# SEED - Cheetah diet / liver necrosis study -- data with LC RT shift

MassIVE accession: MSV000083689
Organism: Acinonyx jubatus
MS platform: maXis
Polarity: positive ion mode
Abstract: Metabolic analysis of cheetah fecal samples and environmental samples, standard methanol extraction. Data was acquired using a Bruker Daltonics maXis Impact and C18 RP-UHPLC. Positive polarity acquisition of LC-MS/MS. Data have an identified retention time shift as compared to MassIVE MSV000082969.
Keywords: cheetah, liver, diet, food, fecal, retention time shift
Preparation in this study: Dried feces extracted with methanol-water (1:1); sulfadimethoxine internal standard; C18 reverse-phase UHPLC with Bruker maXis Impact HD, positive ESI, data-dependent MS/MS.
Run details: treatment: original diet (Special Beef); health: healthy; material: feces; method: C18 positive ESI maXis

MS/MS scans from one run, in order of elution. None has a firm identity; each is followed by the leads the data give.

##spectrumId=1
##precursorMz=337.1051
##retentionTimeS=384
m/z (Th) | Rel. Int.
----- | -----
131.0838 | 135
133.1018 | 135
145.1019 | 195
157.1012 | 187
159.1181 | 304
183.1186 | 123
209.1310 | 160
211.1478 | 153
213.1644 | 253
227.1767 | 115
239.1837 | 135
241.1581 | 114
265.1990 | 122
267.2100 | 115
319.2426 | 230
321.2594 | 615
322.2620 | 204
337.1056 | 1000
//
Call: Ion formula C18H18NaO5+; adduct and structure open. Another ion of the same compound would help confirm this.

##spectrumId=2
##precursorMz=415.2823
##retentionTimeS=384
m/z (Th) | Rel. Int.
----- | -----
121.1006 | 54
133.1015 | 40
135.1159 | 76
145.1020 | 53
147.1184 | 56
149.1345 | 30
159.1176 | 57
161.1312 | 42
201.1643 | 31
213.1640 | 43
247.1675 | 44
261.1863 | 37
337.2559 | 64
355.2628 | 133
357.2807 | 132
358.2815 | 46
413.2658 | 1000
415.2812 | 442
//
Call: Ion formula C24H40NaO4+; adduct and structure open. May be an in-source fragment.

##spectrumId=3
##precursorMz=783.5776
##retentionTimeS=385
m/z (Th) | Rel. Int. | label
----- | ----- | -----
195.1394 | 33 | 
215.1804 | 44 | C16H23+
221.1542 | 24 | 
243.2113 | 32 | 
247.1695 | 35 | 
321.2578 | 27 | 
337.2537 | 156 | C24H33O+
338.2549 | 33 | 
339.2700 | 99 | 
340.2713 | 24 | 
355.2636 | 456 | C24H35O2+
356.2681 | 121 | 
357.2796 | 1000 | C24H37O2+
358.2831 | 252 | 
359.2860 | 27 | 
373.2741 | 224 | C24H37O3+
374.2789 | 71 | 
375.2898 | 34 | 
//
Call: [M+H]+ of C48H78O8; a weak lead is CC(CCC(=O)O)C1CCC2C3C(O)CC4CC(OC(=O)CCC(C)C5CCC6C7C(O)CC8CC(O)CCC8(C)C7CC(O)C56C)CCC4(C)C3CCC12C or something close to it. (p = 0.52).
Ranked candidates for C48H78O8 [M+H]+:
  CC(CCC(=O)O)C1CCC2C3C(O)CC4CC(OC(=O)CCC(C)C5CCC6C7C(O)CC8CC(O)CCC8(C)C7CC(O)C56C)CCC4(C)C3CCC12C: 0.38
  CC(CCC(=O)OC1CCC2(C)C(C1)CC(O)C1C2CC(O)C2(C)C(C(C)CCC(=O)O)CCC12)C1CCC2C3CCC4CC(O)CCC4(C)C3CC(O)C12C: 0.10
  CC(CCC(=O)OC1CCC2(C)C(C1)CC(O)C1C2CC(O)C2(C)C(C(C)CCC(=O)O)CCC12)C1CCC2C3C(O)CC4CC(O)CCC4(C)C3CCC12C: 0.07
  something else: 0.45

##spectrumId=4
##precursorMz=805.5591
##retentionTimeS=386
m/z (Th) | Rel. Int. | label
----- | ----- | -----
357.2765 | 51 | C22H38NaO2+
413.2675 | 1000 | 
414.2704 | 235 | 
415.2810 | 488 | C24H40NaO4+
416.2834 | 128 | 
433.2918 | 74 | C24H42NaO5+
//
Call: [M+Na]+ of C48H78O8; a weak lead is CC(CCC(=O)O)C1CCC2C3C(O)CC4CC(OC(=O)CCC(C)C5CCC6C7C(O)CC8CC(O)CCC8(C)C7CC(O)C56C)CCC4(C)C3CCC12C or something close to it. Another ion of the same compound would help confirm this. (p = 0.51)

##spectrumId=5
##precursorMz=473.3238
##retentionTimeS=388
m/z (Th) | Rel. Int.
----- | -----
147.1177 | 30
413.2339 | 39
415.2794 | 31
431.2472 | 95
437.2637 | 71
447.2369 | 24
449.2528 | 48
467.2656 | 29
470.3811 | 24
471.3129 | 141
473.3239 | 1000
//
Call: Ion formula probably C27H46NaO5+. A better scan would help confirm this.

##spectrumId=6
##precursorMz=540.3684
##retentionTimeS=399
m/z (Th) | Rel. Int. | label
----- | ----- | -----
120.0807 | 306 | C8H10N+
166.0868 | 1000 | C9H12NO2+
167.0902 | 88 | 
184.0719 | 77 | 
215.1794 | 89 | C16H23+
225.1675 | 87 | 
239.1819 | 73 | 
243.1778 | 79 | 
248.1267 | 114 | 
297.2189 | 65 | 
321.2542 | 249 | 
322.2609 | 66 | 
339.2684 | 413 | C24H35O+
340.2720 | 120 | 
483.2465 | 183 | 
496.3481 | 94 | 
504.3476 | 486 | C33H46NO3+
506.3526 | 69 | 
//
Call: [M+H]+ of C33H49NO5; probably Phe-DCA, CC(CCC(=O)NC(Cc1ccccc1)C(=O)O)C1CCC2C3CCC4CC(O)CCC4(C)C3CC(O)C12C or a near isomer. Class: Steroids and steroid derivatives. A better scan would help confirm this. (p = 0.88).
Ranked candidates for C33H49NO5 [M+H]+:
  Phe-DCA, CC(CCC(=O)NC(Cc1ccccc1)C(=O)O)C1CCC2C3CCC4CC(O)CCC4(C)C3CC(O)C12C: 0.33
  Phenylalanine conjugated chenodeoxycholic acid, CC(CCC(=O)NC(Cc1ccccc1)C(=O)O)C1CCC2C3C(O)CC4CC(O)CCC4(C)C3CCC12C: 0.08
  something else: 0.59

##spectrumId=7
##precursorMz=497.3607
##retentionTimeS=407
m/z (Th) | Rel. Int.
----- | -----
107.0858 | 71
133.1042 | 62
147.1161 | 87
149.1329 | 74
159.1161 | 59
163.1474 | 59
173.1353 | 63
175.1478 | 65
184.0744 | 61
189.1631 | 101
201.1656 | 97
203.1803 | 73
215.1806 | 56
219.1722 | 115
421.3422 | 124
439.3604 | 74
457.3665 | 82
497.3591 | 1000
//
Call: Small ions: 149.1329 C11H17+, 107.0858 C8H11+.

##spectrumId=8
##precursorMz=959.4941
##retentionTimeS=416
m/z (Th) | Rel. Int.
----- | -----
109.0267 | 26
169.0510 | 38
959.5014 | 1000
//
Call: Ion formula probably C49H76NaO17+. Another ion of the same compound would help confirm this.

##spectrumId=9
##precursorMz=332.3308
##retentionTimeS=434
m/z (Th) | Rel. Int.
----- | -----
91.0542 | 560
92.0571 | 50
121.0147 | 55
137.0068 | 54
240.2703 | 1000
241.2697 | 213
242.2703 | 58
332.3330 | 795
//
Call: Ion formula probably C23H42N+. A better scan would help confirm this.

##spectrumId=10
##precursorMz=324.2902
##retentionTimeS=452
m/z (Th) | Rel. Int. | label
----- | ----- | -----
77.0068 | 177 | 
93.0692 | 97 | C7H9+
95.0856 | 300 | C7H11+
107.0912 | 115 | 
186.2215 | 1000 | C12H28N+
306.2824 | 101 | 
//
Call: Probably NAE 18:2, C20H37NO2, as [M+H]+. A better scan would help confirm this. (p = 0.80)

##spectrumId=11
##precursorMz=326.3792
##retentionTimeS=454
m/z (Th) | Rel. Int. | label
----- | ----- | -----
165.1138 | 29 | 
171.0123 | 54 | 
186.2222 | 334 | C12H28N+
187.2233 | 51 | 
326.3786 | 1000 | C22H48N+ precursor
//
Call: [M]+ of C22H48N; a weak lead is Didecyl-dimethylammonium, CCCCCCCCCC[N+](C)(C)CCCCCCCCCC or something close to it. (p = 0.68).
Ranked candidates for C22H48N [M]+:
  Didecyl-dimethylammonium, CCCCCCCCCC[N+](C)(C)CCCCCCCCCC: 0.68
  something else: 0.32

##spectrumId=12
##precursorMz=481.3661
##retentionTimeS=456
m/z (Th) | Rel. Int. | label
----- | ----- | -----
95.0877 | 102 | 
135.1161 | 142 | C10H15+
159.1174 | 127 | C12H15+
161.1321 | 156 | C12H17+
163.1487 | 284 | C12H19+
175.1511 | 160 | 
177.1633 | 129 | C13H21+
189.1616 | 100 | 
191.1800 | 104 | C14H23+
201.1658 | 116 | 
203.1792 | 277 | C15H23+
215.1800 | 104 | C16H23+
229.1942 | 207 | 
233.1902 | 163 | C16H25O+
247.2097 | 101 | 
423.3619 | 416 | C30H47O+
441.3708 | 200 | 
481.3665 | 1000 | C30H50NaO3+ precursor
//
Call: C30H50NaO3+; most likely C30H50O3 as [M+Na]+. No structure assigned. (p = 0.85)

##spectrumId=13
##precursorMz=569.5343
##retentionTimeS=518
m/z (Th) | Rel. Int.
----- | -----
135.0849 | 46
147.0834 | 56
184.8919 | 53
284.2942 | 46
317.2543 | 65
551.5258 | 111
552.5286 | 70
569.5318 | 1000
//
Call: Reads as inorganic or metal-containing ion. A better scan would help confirm this. (p = 0.78)

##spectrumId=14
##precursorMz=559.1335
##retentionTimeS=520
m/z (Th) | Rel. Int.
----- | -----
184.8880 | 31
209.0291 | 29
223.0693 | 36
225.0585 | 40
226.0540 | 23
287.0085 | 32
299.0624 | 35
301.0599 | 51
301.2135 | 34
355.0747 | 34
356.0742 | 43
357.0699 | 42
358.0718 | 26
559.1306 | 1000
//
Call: Reads as siloxane background ion. A better scan would help confirm this. (p = 0.93)

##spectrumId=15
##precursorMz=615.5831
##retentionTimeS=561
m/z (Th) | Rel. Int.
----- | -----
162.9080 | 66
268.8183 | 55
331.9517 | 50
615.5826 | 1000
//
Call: Ion formula probably C38H76N2NaO2+. Another ion of the same compound would help confirm this.

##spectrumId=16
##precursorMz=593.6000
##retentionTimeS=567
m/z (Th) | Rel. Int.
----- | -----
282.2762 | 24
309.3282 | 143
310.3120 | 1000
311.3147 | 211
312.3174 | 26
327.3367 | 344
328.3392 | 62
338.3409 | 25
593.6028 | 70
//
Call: Ion formula C38H77N2O2+; adduct and structure open.

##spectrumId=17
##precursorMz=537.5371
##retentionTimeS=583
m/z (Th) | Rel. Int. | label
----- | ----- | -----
184.8893 | 53 | 
281.2960 | 149 | C18H37N2+
282.2796 | 1000 | C18H36NO+
283.2803 | 162 | 
299.3080 | 324 | 
300.3096 | 39 | 
311.2962 | 35 | 
318.7908 | 42 | 
336.8060 | 55 | 
408.7902 | 38 | 
537.5430 | 51 | 
//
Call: [M+H]+ of C34H68N2O2; a weak lead is N-[2-(hexadecanoylamino)ethyl]hexadecanamide, CCCCCCCCCCCCCCCC(=O)NCCNC(=O)CCCCCCCCCCCCCCC or something close to it. Class: Fatty Acyls. A better scan would help confirm this. (p = 0.53).
Ranked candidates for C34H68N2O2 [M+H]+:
  N-[2-(hexadecanoylamino)ethyl]hexadecanamide, CCCCCCCCCCCCCCCC(=O)NCCNC(=O)CCCCCCCCCCCCCCC: 0.53
  something else: 0.47

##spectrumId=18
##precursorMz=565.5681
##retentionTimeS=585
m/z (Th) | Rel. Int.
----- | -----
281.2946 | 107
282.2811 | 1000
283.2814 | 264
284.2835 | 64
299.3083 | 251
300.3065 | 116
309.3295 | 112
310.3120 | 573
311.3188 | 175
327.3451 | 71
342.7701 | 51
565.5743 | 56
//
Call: Ion formula probably C36H73N2O2+. The call may need more than this one scan.

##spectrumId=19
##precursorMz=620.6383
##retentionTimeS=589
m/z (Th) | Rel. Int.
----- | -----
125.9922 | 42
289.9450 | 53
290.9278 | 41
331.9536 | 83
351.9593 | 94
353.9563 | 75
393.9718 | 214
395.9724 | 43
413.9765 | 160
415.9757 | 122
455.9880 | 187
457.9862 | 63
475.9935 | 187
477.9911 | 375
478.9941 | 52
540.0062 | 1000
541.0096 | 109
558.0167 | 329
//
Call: Reads as inorganic or metal-containing ion. A better scan would help confirm this. (p = 0.51)

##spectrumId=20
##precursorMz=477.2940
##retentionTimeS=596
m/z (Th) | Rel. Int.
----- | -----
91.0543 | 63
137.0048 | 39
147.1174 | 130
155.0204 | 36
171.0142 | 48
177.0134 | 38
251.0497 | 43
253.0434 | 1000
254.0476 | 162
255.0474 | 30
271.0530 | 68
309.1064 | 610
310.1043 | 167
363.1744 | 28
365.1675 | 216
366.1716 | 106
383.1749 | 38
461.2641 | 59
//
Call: Small ions: 147.1174 C11H15+, 91.0543 C7H7+. Candidate ion formulas, none certain: C30H41N2OS+ (score 0.16, explains 62%).

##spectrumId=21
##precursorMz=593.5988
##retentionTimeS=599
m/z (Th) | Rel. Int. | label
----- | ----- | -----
282.2792 | 22 | 
309.3275 | 224 | C20H41N2+
310.3110 | 1000 | C20H40NO+
311.3142 | 153 | 
327.3386 | 290 | 
328.3427 | 56 | 
329.3450 | 38 | 
433.2997 | 44 | 
434.3098 | 28 | 
593.6021 | 60 | C38H77N2O2+ precursor
//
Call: [M+H]+ of C38H76N2O2; probably CCCCCCCCCCCCCCCCCC(=O)NCCNC(=O)CCCCCCCCCCCCCCCCC or a near isomer. Class: Fatty Acyls. (p = 0.75).
Ranked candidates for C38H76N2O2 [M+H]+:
  CCCCCCCCCCCCCCCCCC(=O)NCCNC(=O)CCCCCCCCCCCCCCCCC: 0.75
  something else: 0.25

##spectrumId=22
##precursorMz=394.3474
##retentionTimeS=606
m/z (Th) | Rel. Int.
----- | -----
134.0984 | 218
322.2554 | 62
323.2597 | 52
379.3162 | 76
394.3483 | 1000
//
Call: Ion formula C28H44N+; adduct and structure open. A better scan would help confirm this.

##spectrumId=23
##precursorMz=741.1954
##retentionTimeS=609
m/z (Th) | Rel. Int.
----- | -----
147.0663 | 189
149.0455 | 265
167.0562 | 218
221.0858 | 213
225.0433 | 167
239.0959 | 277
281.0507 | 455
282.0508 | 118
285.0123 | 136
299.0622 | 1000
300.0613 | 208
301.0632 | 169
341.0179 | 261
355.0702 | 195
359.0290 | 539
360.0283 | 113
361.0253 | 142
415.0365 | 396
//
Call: Small ions: 167.0562 C6H7N4O2+, 149.0455 C6H5N4O+, 147.0663 C7H7N4+.

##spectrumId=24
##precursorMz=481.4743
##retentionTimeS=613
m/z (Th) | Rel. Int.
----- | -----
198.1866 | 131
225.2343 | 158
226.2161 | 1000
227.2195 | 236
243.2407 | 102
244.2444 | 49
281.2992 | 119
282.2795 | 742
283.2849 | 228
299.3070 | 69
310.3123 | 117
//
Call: Candidate ion formulas, none certain: C30H61N2O2+ (score 0.23, explains 37%).

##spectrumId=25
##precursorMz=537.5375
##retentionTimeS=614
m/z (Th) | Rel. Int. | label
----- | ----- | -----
256.2655 | 22 | 
281.2960 | 135 | C18H37N2+
282.2797 | 1000 | C18H36NO+
283.2823 | 267 | 
284.2846 | 25 | 
299.3077 | 172 | 
300.3103 | 26 | 
309.1030 | 58 | 
318.7950 | 39 | 
336.8036 | 42 | 
363.7895 | 68 | 
365.1690 | 50 | 
366.1684 | 21 | 
381.7997 | 22 | 
408.7925 | 35 | 
426.7967 | 63 | 
453.7817 | 33 | 
//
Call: [M+H]+ of C34H68N2O2; a weak lead is N-[2-(hexadecanoylamino)ethyl]hexadecanamide, CCCCCCCCCCCCCCCC(=O)NCCNC(=O)CCCCCCCCCCCCCCC or something close to it. Class: Fatty Acyls. (p = 0.65).
Ranked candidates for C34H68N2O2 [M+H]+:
  N-[2-(hexadecanoylamino)ethyl]hexadecanamide, CCCCCCCCCCCCCCCC(=O)NCCNC(=O)CCCCCCCCCCCCCCC: 0.65
  something else: 0.35
